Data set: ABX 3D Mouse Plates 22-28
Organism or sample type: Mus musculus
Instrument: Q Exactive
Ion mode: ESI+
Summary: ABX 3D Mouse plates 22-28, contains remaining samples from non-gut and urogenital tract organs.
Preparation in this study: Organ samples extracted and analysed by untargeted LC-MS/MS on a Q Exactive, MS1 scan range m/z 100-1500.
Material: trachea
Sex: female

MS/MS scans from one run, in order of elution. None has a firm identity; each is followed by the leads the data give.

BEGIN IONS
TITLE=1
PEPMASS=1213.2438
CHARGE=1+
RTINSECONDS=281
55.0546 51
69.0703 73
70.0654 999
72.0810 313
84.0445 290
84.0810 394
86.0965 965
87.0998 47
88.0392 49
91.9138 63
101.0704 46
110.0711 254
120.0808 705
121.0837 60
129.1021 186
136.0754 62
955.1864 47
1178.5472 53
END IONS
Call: Fragments with one fitting formula: 129.1021 C6H13N2O+, 120.0808 C8H10N+, 110.0711 C5H8N3+, 86.0965 C5H12N+, 84.0810 C5H10N+, 84.0445 C4H6NO+, 72.0810 C4H10N+, 70.0654 C4H8N+, 69.0703 C5H9+, 55.0546 C4H7+. Often a marker: 120.0808 (phenylalanine immonium), 110.0711 (histidine immonium), 86.0965 (leucine or isoleucine immonium); isomers are possible.

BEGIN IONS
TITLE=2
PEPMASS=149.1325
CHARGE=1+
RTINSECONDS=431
56.9653 181
67.0545 207 C5H7+
67.9352 346
68.9431 69
79.0544 161 C6H7+
81.0700 625 C6H9+
91.0539 100 C7H7+
93.0700 656 C7H9+
107.0856 637 C8H11+
109.0765 127
110.0838 179
121.0284 752
121.1012 410 C9H13+
122.0717 80
133.0762 103
140.9511 171
149.1324 999 C11H17+ (precursor)
END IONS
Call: The ion is C11H17+. (p = 1.00)

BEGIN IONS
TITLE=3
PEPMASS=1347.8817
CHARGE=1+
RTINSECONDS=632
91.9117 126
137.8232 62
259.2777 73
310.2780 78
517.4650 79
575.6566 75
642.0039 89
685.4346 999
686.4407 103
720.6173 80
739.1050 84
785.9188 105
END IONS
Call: Ion formula probably C84H126NaO8P2+. This ion alone may not settle the call. Some main peaks are unassigned, so the spectrum may be mixed.

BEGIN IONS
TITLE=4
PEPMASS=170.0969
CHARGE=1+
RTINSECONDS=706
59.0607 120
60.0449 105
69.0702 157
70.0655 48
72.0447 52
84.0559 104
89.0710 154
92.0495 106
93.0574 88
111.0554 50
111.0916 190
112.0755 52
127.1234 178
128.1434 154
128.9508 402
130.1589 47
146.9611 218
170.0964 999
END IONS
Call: Precursor loses C6H6 to 92.0495. Fragments with one fitting formula: 92.0495 C6H6N+.
